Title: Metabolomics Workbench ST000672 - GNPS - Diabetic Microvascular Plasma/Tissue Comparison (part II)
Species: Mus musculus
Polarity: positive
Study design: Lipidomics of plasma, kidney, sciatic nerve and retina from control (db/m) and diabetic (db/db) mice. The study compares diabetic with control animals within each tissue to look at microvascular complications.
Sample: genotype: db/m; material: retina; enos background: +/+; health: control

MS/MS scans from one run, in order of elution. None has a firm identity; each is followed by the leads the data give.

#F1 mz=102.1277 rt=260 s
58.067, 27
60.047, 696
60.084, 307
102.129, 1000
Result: Tentative composition C6H16N+.

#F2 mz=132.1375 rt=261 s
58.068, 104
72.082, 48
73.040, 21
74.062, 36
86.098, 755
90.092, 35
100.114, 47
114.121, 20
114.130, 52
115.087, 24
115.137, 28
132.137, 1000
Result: Tentative composition C7H18NO+. A better scan would help confirm this.

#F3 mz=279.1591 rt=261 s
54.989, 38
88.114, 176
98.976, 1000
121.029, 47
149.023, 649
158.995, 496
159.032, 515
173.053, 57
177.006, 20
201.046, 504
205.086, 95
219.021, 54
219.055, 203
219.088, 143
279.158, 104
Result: Tentative composition C16H23O4+. May be an in-source fragment. Much of the strong signal is not assigned to this ion.

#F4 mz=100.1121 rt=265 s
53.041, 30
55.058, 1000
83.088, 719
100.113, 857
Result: Tentative composition C6H14N+. A better scan would help confirm this.

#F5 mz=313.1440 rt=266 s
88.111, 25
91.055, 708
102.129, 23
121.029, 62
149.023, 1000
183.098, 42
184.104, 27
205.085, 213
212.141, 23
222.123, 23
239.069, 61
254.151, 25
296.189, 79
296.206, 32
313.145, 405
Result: [M+H]+ of C19H20O4; probably Benzyl butyl phthalate, CCCCOC(=O)c1ccccc1C(=O)OCc1ccccc1 or a near isomer. Confidence 0.80.
Structure candidates for C19H20O4 [M+H]+, most likely first: Benzyl butyl phthalate, CCCCOC(=O)c1ccccc1C(=O)OCc1ccccc1 0.44; other 0.56

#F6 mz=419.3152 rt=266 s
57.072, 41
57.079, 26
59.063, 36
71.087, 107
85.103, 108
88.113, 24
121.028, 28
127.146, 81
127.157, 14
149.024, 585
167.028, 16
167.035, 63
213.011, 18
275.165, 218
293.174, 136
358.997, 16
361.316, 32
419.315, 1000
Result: Tentative composition C26H43O4+. Class: Benzene and substituted derivatives. A better scan would help confirm this. Confidence 0.69.
Structure candidates for C26H42O4 [M+H]+, most likely first: Diisononyl phthalate, CC(C)CCCCCCOC(=O)c1ccccc1C(=O)OCCCCCCC(C)C 0.09; bis(4,6-dimethylheptyl) benzene-1,2-dicarboxylate, CC(C)CC(C)CCCOC(=O)c1ccccc1C(=O)OCCCC(C)CC(C)C 0.03; other 0.88

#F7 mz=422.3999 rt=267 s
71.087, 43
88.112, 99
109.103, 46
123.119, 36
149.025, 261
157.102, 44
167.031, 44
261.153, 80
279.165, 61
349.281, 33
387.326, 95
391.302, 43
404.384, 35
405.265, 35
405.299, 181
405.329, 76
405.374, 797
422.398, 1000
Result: Tentative composition C27H52NO2+. Confidence 0.80.

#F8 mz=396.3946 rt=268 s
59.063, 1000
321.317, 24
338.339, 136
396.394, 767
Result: Tentative composition C24H50N3O+. This ion alone may not settle the call. Much of the strong signal is not assigned to this ion.

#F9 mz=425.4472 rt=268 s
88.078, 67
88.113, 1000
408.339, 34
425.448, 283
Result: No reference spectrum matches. Formula candidates: C27H57N2O+ (score 0.22, explains 59%). By mass alone: 88.113 C5H14N+.

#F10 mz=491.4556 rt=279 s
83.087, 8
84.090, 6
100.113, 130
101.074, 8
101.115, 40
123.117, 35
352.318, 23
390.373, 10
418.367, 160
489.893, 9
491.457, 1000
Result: [M+H]+ of C31H58N2O2; a weak lead is CCCCCCCCCCCCCCCCCCC1CC(=O)N(C2CC(C)(C)NC(C)(C)C2)C1=O or something close to it. Confidence 0.70.
Structure candidates for C31H58N2O2 [M+H]+, most likely first: CCCCCCCCCCCCCCCCCCC1CC(=O)N(C2CC(C)(C)NC(C)(C)C2)C1=O 0.70; other 0.30

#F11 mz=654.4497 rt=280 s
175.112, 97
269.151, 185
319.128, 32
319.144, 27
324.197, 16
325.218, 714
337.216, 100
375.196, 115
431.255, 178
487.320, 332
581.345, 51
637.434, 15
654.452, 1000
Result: [M+NH4]+ of C43H56O4; a weak lead is CC(C)(C)c1ccc(O)c(Cc2cc(C(C)(C)C)cc(Cc3cc(C(C)(C)C)cc(Cc4cc(C(C)(C)C)ccc4O)c3O)c2O)c1 or something close to it. Class: Benzene and substituted derivatives. Confidence 0.50.
Structure candidates for C43H56O4 [M+NH4]+, most likely first: CC(C)(C)c1ccc(O)c(Cc2cc(C(C)(C)C)cc(Cc3cc(C(C)(C)C)cc(Cc4cc(C(C)(C)C)ccc4O)c3O)c2O)c1 0.28; CC(C)(C)c1cc(Cc2ccc(O)c(C(C)(C)C)c2)c(O)c(Cc2cc(C(C)(C)C)cc(Cc3ccc(O)c(C(C)(C)C)c3)c2O)c1 0.06; CC(C)(C)c1cc(C(c2ccc(O)c(C(C)(C)C)c2)C(C)(c2ccc(O)c(C(C)(C)C)c2)c2ccc(O)c(C(C)(C)C)c2)ccc1O 0.04; other 0.62

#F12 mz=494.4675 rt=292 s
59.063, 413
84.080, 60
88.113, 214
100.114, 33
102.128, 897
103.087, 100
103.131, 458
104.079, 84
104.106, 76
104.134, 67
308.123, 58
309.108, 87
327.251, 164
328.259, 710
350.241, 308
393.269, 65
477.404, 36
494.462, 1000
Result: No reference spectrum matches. Formula: undetermined. By mass alone: 103.087 C4H11N2O+, 102.128 C6H16N+, 88.113 C5H14N+.

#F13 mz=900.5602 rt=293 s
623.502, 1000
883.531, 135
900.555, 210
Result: A weak lead: PI 38:6, C47H79O13P, [M+NH4]+. Confidence 0.68.

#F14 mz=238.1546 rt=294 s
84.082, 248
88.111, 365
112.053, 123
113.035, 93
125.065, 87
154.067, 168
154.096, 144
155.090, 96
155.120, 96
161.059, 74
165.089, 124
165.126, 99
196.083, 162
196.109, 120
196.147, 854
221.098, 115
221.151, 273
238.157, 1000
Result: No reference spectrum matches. Formula candidates: C12H20N3O2+ (score 0.11, explains 49%). By mass alone: 88.111 C5H14N+.

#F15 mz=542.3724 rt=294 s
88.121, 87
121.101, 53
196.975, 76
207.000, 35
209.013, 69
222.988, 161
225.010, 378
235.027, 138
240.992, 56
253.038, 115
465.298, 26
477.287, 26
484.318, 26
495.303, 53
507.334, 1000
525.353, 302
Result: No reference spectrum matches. Formula: undetermined. Precursor loses H2O + NH3 to 507.334. By mass alone: 121.101 C9H13+.

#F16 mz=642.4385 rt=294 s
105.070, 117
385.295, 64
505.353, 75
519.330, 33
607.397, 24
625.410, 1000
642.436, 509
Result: Tentative composition C38H60NO7+. Confidence 0.51.
Structure candidates for C38H56O7 [M+NH4]+, most likely first: CCCCCCCCCCCCCCCC(=O)OCC(O)C1OC(c2ccc(C)cc2)OC2COC(c3ccc(C)cc3)OC21 (in silico) 0.10; other 0.90

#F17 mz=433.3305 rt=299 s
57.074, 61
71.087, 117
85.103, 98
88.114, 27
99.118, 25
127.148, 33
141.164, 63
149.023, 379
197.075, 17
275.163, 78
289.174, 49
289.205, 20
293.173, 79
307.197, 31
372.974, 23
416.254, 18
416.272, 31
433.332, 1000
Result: Likely formula C27H44O4 ([M+H]+, ion C27H45O4+). Class: Benzene and substituted derivatives. A better scan would help confirm this. Confidence 0.92.

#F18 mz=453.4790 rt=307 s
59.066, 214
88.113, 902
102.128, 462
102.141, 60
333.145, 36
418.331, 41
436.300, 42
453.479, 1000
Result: Tentative composition C29H61N2O+. Confidence 0.72.

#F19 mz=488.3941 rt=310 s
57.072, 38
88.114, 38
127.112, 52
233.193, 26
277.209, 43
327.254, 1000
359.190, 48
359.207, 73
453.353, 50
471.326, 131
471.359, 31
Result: Tentative composition C27H54NO6+.

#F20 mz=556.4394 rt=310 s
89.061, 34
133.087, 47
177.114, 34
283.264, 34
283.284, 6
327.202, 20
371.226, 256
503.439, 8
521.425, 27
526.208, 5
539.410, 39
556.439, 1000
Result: [M+NH4]+ of C28H58O9; a weak lead is Octaethylene glycol monododecyl ether, CCCCCCCCCCCCOCCOCCOCCOCCOCCOCCOCCOCCO or something close to it. Confidence 0.51.
Structure candidates for C28H58O9 [M+NH4]+, most likely first: Octaethylene glycol monododecyl ether, CCCCCCCCCCCCOCCOCCOCCOCCOCCOCCOCCOCCO 0.41; other 0.59

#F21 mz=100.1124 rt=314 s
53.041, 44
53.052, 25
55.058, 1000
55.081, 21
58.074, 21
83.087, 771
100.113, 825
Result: The ion is C6H14N+.

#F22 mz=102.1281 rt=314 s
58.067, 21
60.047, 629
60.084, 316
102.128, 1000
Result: Tentative composition C6H16N+.

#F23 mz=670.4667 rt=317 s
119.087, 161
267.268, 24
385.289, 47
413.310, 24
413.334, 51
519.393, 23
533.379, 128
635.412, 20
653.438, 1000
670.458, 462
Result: Likely formula C40H60O7 ([M+NH4]+, ion C40H64NO7+). Confidence 0.78.
Structure candidates for C40H60O7 [M+NH4]+, most likely first: CCCCCCCCCCCCCCCCCC(=O)OCC(O)C1OC(c2ccc(C)cc2)OC2COC(c3ccc(C)cc3)OC21 0.30; CCCCCCCCCCCCCCCCCC(=O)OCC(O)C1OC(c2ccc(C)c(C)c2)OC2COC(c3ccccc3)OC21 (in silico) 0.03; CCCCCCCCCCCCCCCC(=O)OCC(O)C1OC(c2ccc(CC)cc2)OC2COC(c3ccc(CC)cc3)OC21 (in silico) 0.03; other 0.64

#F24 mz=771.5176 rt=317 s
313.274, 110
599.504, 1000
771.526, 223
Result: Likely formula C42H75O10P ([M+H]+, ion C42H76O10P+). Class: Glycerophospholipids. Confidence 0.82.

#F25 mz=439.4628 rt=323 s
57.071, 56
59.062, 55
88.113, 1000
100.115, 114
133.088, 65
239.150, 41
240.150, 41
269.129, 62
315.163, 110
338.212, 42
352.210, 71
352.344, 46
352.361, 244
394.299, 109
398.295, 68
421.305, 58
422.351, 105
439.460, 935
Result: The ion is C28H59N2O+. A better scan would help confirm this. Confidence 0.92.
